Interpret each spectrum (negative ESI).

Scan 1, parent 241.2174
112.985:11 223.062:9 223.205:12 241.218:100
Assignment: Composition C15H29O2-; not identified further. A better scan would help confirm this. Retention 512 s.

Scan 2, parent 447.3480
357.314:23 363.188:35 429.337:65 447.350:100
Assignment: Ion formula probably C28H47O4-. A better scan would help confirm this. (p = 0.82). Retention 534 s.
Assigned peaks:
  447.350 C28H47O4- precursor
  429.337 C28H45O3- (H2O lost)

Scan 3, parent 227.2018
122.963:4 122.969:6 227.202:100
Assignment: Composition C14H27O2-; not identified further. A better scan would help confirm this. Retention 479 s.

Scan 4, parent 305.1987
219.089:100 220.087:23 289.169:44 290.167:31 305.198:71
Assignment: Ion formula probably C15H29O6-. A better scan would help confirm this. Retention 526 s.

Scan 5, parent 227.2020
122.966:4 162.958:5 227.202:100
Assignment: Composition C14H27O2-; not identified further. A better scan would help confirm this. Retention 481 s.

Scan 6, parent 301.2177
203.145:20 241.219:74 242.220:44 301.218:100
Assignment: Likely formula C20H30O2 ([M-H]-, ion C20H29O2-). Retention 510 s.

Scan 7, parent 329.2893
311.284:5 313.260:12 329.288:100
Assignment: Ion formula probably C20H41OS-. A better scan would help confirm this. Retention 519 s.

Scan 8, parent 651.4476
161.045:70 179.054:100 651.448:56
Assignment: Ion formula probably C37H63O9-. A better scan would help confirm this. Retention 541 s.

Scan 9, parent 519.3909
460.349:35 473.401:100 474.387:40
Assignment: Ion formula probably C28H55O8-. A better scan would help confirm this. Some main peaks are unassigned, so the spectrum may be mixed. Retention 537 s.

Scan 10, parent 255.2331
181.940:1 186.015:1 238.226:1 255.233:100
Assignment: Composition C16H31O2-; not identified further. Retention 538 s.

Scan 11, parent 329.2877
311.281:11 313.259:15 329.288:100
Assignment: Ion formula probably C20H41OS-. A better scan would help confirm this. Retention 516 s.

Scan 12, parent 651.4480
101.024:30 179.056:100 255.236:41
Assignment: Ion formula probably C37H63O9-. (p = 0.71). Retention 540 s.
Assigned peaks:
  179.056 C6H11O6-
  101.024 C4H5O3-

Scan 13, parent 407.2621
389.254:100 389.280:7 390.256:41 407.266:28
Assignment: Ion formula probably C24H39O3S-. A better scan would help confirm this. (p = 0.81). Retention 538 s.
Assigned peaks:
  407.266 C24H39O3S- precursor
  389.254 C24H37O2S- (H2O lost)

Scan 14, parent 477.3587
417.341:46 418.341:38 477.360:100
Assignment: Composition C29H49O5-; not identified further. A better scan would help confirm this. Retention 476 s.

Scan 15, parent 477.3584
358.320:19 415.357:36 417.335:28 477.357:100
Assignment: Composition C29H49O5-; not identified further. A better scan would help confirm this. Retention 475 s.

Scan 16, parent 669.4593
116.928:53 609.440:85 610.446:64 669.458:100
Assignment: Ion formula probably C37H65O10-. Retention 526 s.

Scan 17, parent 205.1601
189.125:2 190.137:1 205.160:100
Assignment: Composition C14H21O-; not identified further. A better scan would help confirm this. Retention 497 s.

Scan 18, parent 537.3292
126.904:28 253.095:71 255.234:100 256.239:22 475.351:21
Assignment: Ion formula probably C26H49O11-. Another ion of the same compound would help confirm this. Retention 487 s.

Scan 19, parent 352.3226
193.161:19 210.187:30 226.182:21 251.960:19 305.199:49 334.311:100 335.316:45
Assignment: Likely formula C22H43NO2 ([M-H]-, ion C22H42NO2-). (p = 0.88). Retention 526 s.
Assigned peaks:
  334.311 C22H40NO- (H2O lost)
  226.182 C13H24NO2-
  210.187 C13H24NO-

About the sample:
Sample origin: Asparagopsis taxiformis
Instrument: Bruker timsTOF
Sampling year: 2021
Material: gametophyte thalli
Time: Winter
Run details: sample source: sample; temp: 20; chromatography: Reversed phase; Phenomenex Kinetex C18 (50 x 2.1mm,1.7um)
Data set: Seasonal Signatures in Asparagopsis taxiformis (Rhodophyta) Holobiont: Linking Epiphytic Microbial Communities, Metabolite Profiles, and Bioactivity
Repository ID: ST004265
